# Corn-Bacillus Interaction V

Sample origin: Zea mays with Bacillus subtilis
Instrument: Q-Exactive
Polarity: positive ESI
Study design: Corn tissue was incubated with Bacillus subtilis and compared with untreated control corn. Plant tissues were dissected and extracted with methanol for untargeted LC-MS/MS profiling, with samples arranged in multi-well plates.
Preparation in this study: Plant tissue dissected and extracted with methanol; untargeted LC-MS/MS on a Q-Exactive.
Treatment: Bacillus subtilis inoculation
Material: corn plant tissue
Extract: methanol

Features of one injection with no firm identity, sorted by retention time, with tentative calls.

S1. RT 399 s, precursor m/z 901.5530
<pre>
517.2238 / 247
518.2294 / 101
531.2432 / 173 [C35H33NO4+•]
535.2349 / 133 [C32H31N4O4+]
545.2186 / 525 [C33H29N4O4+]
546.2208 / 204
559.2358 / 102 [C34H31N4O4+]
563.2711 / 323
564.2733 / 130
573.2111 / 128 [C34H29N4O5+]
591.2621 / 371 [C35H35N4O5+]
592.2659 / 149
605.2390 / 529 [C35H33N4O6+]
606.2414 / 218
607.2555 / 107 [C35H35N4O6+]
623.2679 / 1000
624.2704 / 423
625.2632 / 115 [C35H37N4O7+]
</pre>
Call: Likely formula C55H72N4O7 ([M+H]+, ion C55H73N4O7+). A better scan would help confirm this. (p = 0.77).
Candidates for C55H72N4O7 [M+H]+, with the chance of each: C=Cc1c(C)c2cc3nc(c4c5[nH]c(cc6nc(cc1[nH]2)C(C=O)=C6CC)c(C)c5C(=O)C4(O)C(=O)OC)C(CCC(=O)OCC=C(C)CCCC(C)CCCC(C)CCCC(C)C)C3C (0.18); other (0.82)

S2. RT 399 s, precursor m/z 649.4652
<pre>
81.0707 / 58 [C6H9+]
93.0708 / 22 [C7H9+]
95.0865 / 58 [C7H11+]
109.1021 / 22 [C8H13+]
121.0659 / 39
149.0617 / 62
167.0725 / 54
177.0563 / 41
195.0679 / 75
213.0760 / 300 [C10H13O5+]
214.0817 / 22
337.2733 / 89
353.2739 / 24
477.3186 / 82 [C26H46NaO6+]
537.3497 / 44
589.4562 / 69
590.4604 / 60
649.4645 / 1000 [C36H66NaO8+ precursor]
</pre>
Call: Likely formula C36H66O8 ([M+Na]+, ion C36H66NaO8+). A better scan would help confirm this. (p = 0.87)

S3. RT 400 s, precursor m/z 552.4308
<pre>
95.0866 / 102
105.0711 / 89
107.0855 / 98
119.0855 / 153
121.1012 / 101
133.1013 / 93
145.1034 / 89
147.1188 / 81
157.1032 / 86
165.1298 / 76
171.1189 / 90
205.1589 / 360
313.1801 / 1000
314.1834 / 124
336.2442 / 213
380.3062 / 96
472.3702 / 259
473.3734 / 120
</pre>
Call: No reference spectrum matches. No formula scored well. Low-mass fragments fit 133.1013 C10H13+, 121.1012 C9H13+, 119.0855 C9H11+, 107.0855 C8H11+.

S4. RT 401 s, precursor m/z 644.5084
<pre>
75.0448 / 39
121.0658 / 34
123.0815 / 21
139.0762 / 27
149.0616 / 93
165.0562 / 26
167.0728 / 99
177.0573 / 87
195.0680 / 119 [C13H9NO+•]
211.0605 / 136 [C10H11O5+]
212.0650 / 68
213.0760 / 1000 [C10H13O5+]
214.0796 / 135
231.0892 / 106 [C13H13NO3+•]
325.2046 / 22
343.2163 / 21
469.8761 / 22
550.8226 / 20
</pre>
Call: Likely formula C36H66O8 ([M+NH4]+, ion C36H70NO8+). (p = 0.75)

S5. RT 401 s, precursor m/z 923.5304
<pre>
194.0828 / 31
537.2266 / 321
538.2397 / 96
551.2170 / 117
552.2184 / 26
569.2252 / 35
572.2078 / 35
595.1926 / 149 [C34H28N4NaO5+]
596.2053 / 37
602.2655 / 28
613.2384 / 30
627.2322 / 45 [C38H36NaO7+]
629.2372 / 78
645.2310 / 1000
646.2521 / 352
647.2480 / 70
756.4776 / 27
923.5377 / 335 [C55H72N4NaO7+ precursor]
</pre>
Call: Likely formula C55H72N4O7 ([M+Na]+, ion C55H72N4NaO7+). Likely class: Tetrapyrroles and derivatives. Another ion of the same compound would help confirm this. (p = 0.81)

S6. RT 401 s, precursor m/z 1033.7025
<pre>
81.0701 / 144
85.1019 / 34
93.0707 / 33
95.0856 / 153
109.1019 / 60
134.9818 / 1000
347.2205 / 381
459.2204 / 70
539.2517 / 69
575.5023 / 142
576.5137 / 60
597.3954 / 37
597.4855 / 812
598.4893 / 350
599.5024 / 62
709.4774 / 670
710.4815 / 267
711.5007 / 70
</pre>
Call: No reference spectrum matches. No formula scored well. Low-mass fragments fit 109.1019 C8H13+, 95.0856 C7H11+, 81.0701 C6H9+.

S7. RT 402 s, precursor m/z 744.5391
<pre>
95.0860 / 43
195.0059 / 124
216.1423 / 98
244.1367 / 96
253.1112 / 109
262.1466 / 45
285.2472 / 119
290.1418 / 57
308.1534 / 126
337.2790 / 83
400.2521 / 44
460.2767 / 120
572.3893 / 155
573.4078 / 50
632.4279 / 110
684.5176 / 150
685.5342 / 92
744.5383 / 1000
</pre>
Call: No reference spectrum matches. No formula scored well. Mass differences fit C2H4O2 to 684.5176. Low-mass fragments fit 95.0860 C7H11+.

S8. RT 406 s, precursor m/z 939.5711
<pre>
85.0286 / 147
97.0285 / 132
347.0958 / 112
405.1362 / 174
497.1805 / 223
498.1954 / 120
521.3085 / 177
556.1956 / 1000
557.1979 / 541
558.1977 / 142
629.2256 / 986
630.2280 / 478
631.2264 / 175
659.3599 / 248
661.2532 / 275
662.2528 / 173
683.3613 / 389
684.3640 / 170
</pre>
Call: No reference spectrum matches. No formula scored well. Low-mass fragments fit 85.0286 C4H5O2+.

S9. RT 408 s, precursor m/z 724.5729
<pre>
81.0708 / 65 [C6H9+]
93.0703 / 24
94.0661 / 57 [C6H8N+]
95.0863 / 49 [C7H11+]
105.0705 / 21
107.0867 / 37
121.1023 / 43
135.1179 / 41
250.2570 / 57
262.2272 / 45
262.2527 / 1000 [C18H32N+]
263.2563 / 215
280.2680 / 55
300.2924 / 37
544.5085 / 132 [C36H66NO2+]
545.5087 / 82 [C40H65+]
546.5311 / 44
597.5021 / 50
</pre>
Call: Likely the lipid HexCer 36:3;O2 (C42H77NO8, [M+H]+). (p = 0.70)

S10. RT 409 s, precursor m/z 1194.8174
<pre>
83.0492 / 109 [C5H7O+]
107.0491 / 220 [C7H7O+ hydroxybenzyl]
149.0597 / 113 [C9H9O2+]
163.1117 / 382 [C11H15O+]
205.1223 / 121 [C13H17O2+]
219.1743 / 1000 [C15H23O+ from *Cc1cc(C(C)(C)C)c(O)c(C(C)(C)C)c1]
220.1777 / 141
415.1750 / 104 [C23H27O7+]
563.2271 / 582
564.2305 / 193
619.2898 / 263
620.2935 / 109
675.3524 / 232 [C40H51O9+]
676.3551 / 99
729.2905 / 158 [C41H45O12+]
730.2943 / 83
731.4149 / 200 [C44H59O9+]
732.4184 / 95
</pre>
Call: Likely Antioxidant 1010, CC(C)(C)c1cc(CCC(=O)OCC(COC(=O)CCc2cc(C(C)(C)C)c(O)c(C(C)(C)C)c2)(COC(=O)CCc2cc(C(C)(C)C)c(O)c(C(C)(C)C)c2)COC(=O)CCc2cc(C(C)(C)C)c(O)c(C(C)(C)C)c2)cc(C(C)(C)C)c1O (C73H108O12, [M+NH4]+). (p = 0.84).
Candidates for C73H108O12 [M+NH4]+, with the chance of each: Antioxidant 1010, CC(C)(C)c1cc(CCC(=O)OCC(COC(=O)CCc2cc(C(C)(C)C)c(O)c(C(C)(C)C)c2)(COC(=O)CCc2cc(C(C)(C)C)c(O)c(C(C)(C)C)c2)COC(=O)CCc2cc(C(C)(C)C)c(O)c(C(C)(C)C)c2)cc(C(C)(C)C)c1O (0.84); other (0.16)

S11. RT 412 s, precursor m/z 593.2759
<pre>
81.0701 / 129 [C6H9+]
83.0861 / 34 [C6H11+]
85.1017 / 61 [C6H13+]
95.0854 / 180 [C7H11+]
97.1019 / 31 [C7H13+]
109.1022 / 111 [C8H13+]
123.1183 / 27
133.1018 / 30 [C10H13+]
310.3129 / 60
313.2737 / 349
314.2806 / 38
337.2729 / 169
460.2338 / 112 [C28H32N2O4+•]
461.2386 / 43
533.2544 / 378 [C33H33N4O3+]
534.2557 / 180
575.5122 / 34
593.2761 / 1000 [C35H37N4O5+ precursor]
</pre>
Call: Tentative composition C35H37N4O5+. A better scan would help confirm this. (p = 0.69)

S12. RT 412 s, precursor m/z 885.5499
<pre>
447.2171 / 30
473.1949 / 31
474.2031 / 49 [C27H28N3O5+]
475.2111 / 63
519.2404 / 92 [C32H31N4O3+]
520.2437 / 35
547.2338 / 1000 [C33H31N4O4+]
548.2368 / 406
549.2416 / 53
579.2602 / 122 [C34H35N4O5+]
580.2634 / 56
606.2479 / 135 [C35H34N4O6+•]
607.2549 / 666 [C35H35N4O6+]
608.2581 / 292
609.2626 / 52
857.5567 / 41 [C54H73N4O5+]
858.5588 / 33
885.5516 / 88 [C55H73N4O6+ precursor]
</pre>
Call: Likely formula C55H72N4O6 ([M+H]+, ion C55H73N4O6+). (p = 0.89).
Candidates for C55H72N4O6 [M+H]+, with the chance of each: C=CC1=C(C)C2=NC1=CC1=NC(=C(CC)C1=CO)C=c1[nH]c3c(c1C)C(=O)C(C(=O)OC)C=3C1=NC(=C2)C(C)C1CCC(=O)OCC=C(C)CCCC(C)CCCC(C)CCCC(C)C (0.30); C=CC1=C(C)C2=NC1=CC1=NC(=CC3=NC4=C(C5=NC(=C2)C(C)C5CCC(=O)OCC=C(C)CCCC(C)CCCC(C)CCCC(C)C)C(O)(C(=O)OC)C(=O)C4=C3C)C(CC)=C1C (0.07); C=CC1=C2C=C3N=C(C=c4[nH]c5c(c4C)C(=O)C(C(=O)OC)C=5C4=NC(=CC(=N2)C1=CO)C(C)C4CCC(=O)OCC=C(C)CCCC(C)CCCC(C)CCCC(C)C)C(CC)=C3C (0.04); other (0.59)

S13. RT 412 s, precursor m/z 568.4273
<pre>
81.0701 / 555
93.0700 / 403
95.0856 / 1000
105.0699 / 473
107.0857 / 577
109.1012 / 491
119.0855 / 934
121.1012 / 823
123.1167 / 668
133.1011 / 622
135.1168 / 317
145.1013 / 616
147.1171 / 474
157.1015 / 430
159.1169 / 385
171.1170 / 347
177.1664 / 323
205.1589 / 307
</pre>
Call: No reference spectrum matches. No formula scored well. Low-mass fragments fit 171.1170 C13H15+, 159.1169 C12H15+, 157.1015 C12H13+, 147.1171 C11H15+, 145.1013 C11H13+, 135.1168 C10H15+, 133.1011 C10H13+, 123.1167 C9H15+, 121.1012 C9H13+, 119.0855 C9H11+, 109.1012 C8H13+, 107.0857 C8H11+, 105.0699 C8H9+, 95.0856 C7H11+, 93.0700 C7H9+, 81.0701 C6H9+.

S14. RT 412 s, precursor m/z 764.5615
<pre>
95.0869 / 8
102.0685 / 9
113.9030 / 6
124.0821 / 9
198.9768 / 7
348.2904 / 8 [C22H38NO2+]
348.9457 / 8
402.8270 / 7
447.3521 / 8
482.3190 / 35
575.5094 / 13
764.5646 / 1000 [C42H79NNaO9+ precursor]
</pre>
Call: A weak lead: HexCer 36:2;O3, C42H79NO9, [M+Na]+. A better scan would help confirm this. (p = 0.65)

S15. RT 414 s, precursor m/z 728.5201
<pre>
79.0544 / 107 [C6H7+]
81.0700 / 395 [C6H9+]
83.0857 / 78 [C6H11+]
93.0699 / 110 [C7H9+]
95.0855 / 390 [C7H11+]
107.0857 / 85 [C8H11+]
109.1011 / 134 [C8H13+]
119.0869 / 55
121.1012 / 81 [C9H13+]
123.1183 / 91
135.1186 / 65
156.9659 / 65
169.0260 / 115 [C4H10O5P+]
263.2363 / 89 [C18H31O+]
573.4872 / 107 [C37H65O4+]
599.5033 / 1000 [C39H67O4+]
600.5073 / 566
601.5123 / 113
</pre>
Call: [M+NH4]+ of C40H71O8P; probably CCCCCC=CCC=CCCCCCCCC(=O)OCC(COP(=O)(O)OC)OC(=O)CCCCCCCC=CCC=CCCCCC or a near isomer. (p = 0.72).
Candidates for C40H71O8P [M+NH4]+, with the chance of each: CCCCCC=CCC=CCCCCCCCC(=O)OCC(COP(=O)(O)OC)OC(=O)CCCCCCCC=CCC=CCCCCC (0.72); CCC=CCC=CCC=CCCCCCCCCCC(=O)OC(COC(=O)CCCCCCCC=CCCCCCC)COP(=O)(O)OC (0.03); other (0.25)

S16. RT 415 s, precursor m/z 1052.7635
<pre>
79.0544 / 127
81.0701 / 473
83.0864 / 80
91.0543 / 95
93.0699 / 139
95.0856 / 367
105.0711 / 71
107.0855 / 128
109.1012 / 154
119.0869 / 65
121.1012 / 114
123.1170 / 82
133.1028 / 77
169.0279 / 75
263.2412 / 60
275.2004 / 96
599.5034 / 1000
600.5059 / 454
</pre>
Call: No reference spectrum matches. No formula scored well. Low-mass fragments fit 123.1170 C9H15+, 121.1012 C9H13+, 109.1012 C8H13+, 107.0855 C8H11+, 95.0856 C7H11+, 93.0699 C7H9+, 91.0543 C7H7+, 83.0864 C6H11+, 81.0701 C6H9+, 79.0544 C6H7+.

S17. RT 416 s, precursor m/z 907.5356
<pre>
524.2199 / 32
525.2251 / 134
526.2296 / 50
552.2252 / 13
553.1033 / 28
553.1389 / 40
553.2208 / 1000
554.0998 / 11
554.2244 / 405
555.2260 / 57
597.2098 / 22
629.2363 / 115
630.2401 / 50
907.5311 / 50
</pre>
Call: Tentative composition C55H72N4NaO6+. (p = 0.51).
Candidates for C55H72N4O6 [M+Na]+, with the chance of each: Pheophytin-b, C=Cc1c(C)c2cc3nc(c4c5[nH]c(cc6nc(cc1[nH]2)C(C=O)=C6CC)c(C)c5C(=O)C4C(=O)OC)C(CCC(=O)OCC=C(C)CCCC(C)CCCC(C)CCCC(C)C)C3C (0.13); other (0.87)

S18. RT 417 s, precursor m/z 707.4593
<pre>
79.0551 / 61 [C6H7+]
81.0701 / 100 [C6H9+]
83.0863 / 41 [C6H11+]
85.1020 / 54 [C6H13+]
93.0708 / 60 [C7H9+]
95.0855 / 129 [C7H11+]
107.0867 / 53
109.1016 / 64 [C8H13+]
121.1026 / 51
134.9818 / 1000 [CH5NaO4P+]
177.0572 / 42
495.2712 / 21
573.4897 / 146 [C37H65O4+]
574.5030 / 53
595.4696 / 703
596.4725 / 354
597.4818 / 77 [C37H66NaO4+]
707.4627 / 258 [C38H69NaO8P+ precursor]
</pre>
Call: Tentatively CCC=CCC=CCC=CCCCCCCCC(=O)OC(COC(=O)CCCCCCCCCCCCCCC)COP(=O)(O)OC or a related isomer (C38H69O8P, [M+Na]+). Another ion of the same compound would help confirm this. (p = 0.62)

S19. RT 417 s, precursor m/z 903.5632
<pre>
81.0707 / 582 [C6H9+]
95.0858 / 670 [C7H11+]
536.2486 / 479 [C30H36N2O7+•]
537.2576 / 635 [C30H37N2O7+]
547.2424 / 225 [C31H35N2O7+]
548.2474 / 403
549.2540 / 344 [C35H35NO5+•]
593.2512 / 435 [C37H37O7+]
607.2517 / 797 [C35H35N4O6+]
608.2622 / 770 [C37H38NO7+]
609.2797 / 456 [C36H39N3O6+•]
623.5029 / 775
624.2682 / 580 [C36H38N3O7+]
625.2624 / 1000 [C35H37N4O7+]
626.2778 / 364
886.5838 / 427
887.5780 / 233
903.5707 / 390 [C55H75N4O7+ precursor]
</pre>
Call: Tentative composition C55H75N4O7+. Likely class: Tetrapyrroles and derivatives. (p = 0.51).
Candidates for C55H74N4O7 [M+H]+, with the chance of each: C=Cc1c(C)c2cc3nc(c4c5nc(cc6[nH]c(cc1[nH]2)c(C)c6CC)C(C)=C5C(=O)OC4(O)C(=O)OC)C(CCC(=O)OCC=C(C)CCCC(C)CCCC(C)CCCC(C)C)C3C (0.06); C=Cc1c(C)c2cc3nc(c4c5[nH]c(cc6nc(cc1[nH]2)C1(C)OC61CC)c(C)c5C(=O)C4C(=O)OC)C(CCC(=O)OCC=C(C)CCCC(C)CCC(O)C(C)CCCC(C)C)C3C (in silico) (0.05); other (0.89)

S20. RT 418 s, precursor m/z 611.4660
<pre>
282.2812 / 6
310.3141 / 6
331.2241 / 135 [C19H32NaO3+]
332.2336 / 26
611.4648 / 1000 [C37H64NaO5+ precursor]
</pre>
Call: Tentative composition C37H64NaO5+.

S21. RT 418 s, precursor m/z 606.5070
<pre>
81.0700 / 101 [C6H9+]
85.1013 / 381 [C6H13+]
93.0698 / 79 [C7H9+]
95.0856 / 158 [C7H11+]
107.0855 / 84 [C8H11+]
109.1012 / 78 [C8H13+]
113.0961 / 564 [C7H13O+]
119.0855 / 104 [C9H11+]
121.1010 / 74 [C9H13+]
147.1168 / 106 [C11H15+]
149.0961 / 128 [C10H13O+]
163.1118 / 71 [C11H15O+]
165.1275 / 616 [C11H17O+]
259.2061 / 91 [C18H27O+]
277.2157 / 1000 [C18H29O2+]
278.2191 / 209
309.2417 / 768 [C19H33O3+]
310.2446 / 190
</pre>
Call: Likely formula C37H64O5 ([M+NH4]+, ion C37H68NO5+). (p = 0.78)

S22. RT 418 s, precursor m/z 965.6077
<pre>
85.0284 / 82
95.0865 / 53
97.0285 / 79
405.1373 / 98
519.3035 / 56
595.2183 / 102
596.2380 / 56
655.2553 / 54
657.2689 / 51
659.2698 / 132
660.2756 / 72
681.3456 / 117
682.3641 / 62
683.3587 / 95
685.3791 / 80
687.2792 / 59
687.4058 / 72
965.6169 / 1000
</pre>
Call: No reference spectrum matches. No formula scored well. Low-mass fragments fit 95.0865 C7H11+, 85.0284 C4H5O2+.

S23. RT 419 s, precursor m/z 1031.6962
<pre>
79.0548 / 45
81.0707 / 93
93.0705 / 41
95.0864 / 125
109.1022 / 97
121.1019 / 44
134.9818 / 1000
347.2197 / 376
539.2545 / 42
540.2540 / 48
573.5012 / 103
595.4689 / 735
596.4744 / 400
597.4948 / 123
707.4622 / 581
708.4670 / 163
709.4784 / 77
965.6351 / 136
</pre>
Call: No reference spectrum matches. No formula scored well. Low-mass fragments fit 109.1022 C8H13+, 95.0864 C7H11+, 81.0707 C6H9+.

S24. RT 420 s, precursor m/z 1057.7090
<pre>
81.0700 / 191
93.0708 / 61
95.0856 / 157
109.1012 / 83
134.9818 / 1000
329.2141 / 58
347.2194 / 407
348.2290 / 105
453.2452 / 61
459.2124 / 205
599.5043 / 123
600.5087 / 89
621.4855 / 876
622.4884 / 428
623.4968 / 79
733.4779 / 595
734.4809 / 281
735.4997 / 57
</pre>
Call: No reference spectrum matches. No formula scored well. Low-mass fragments fit 109.1012 C8H13+, 95.0856 C7H11+, 93.0708 C7H9+, 81.0700 C6H9+.
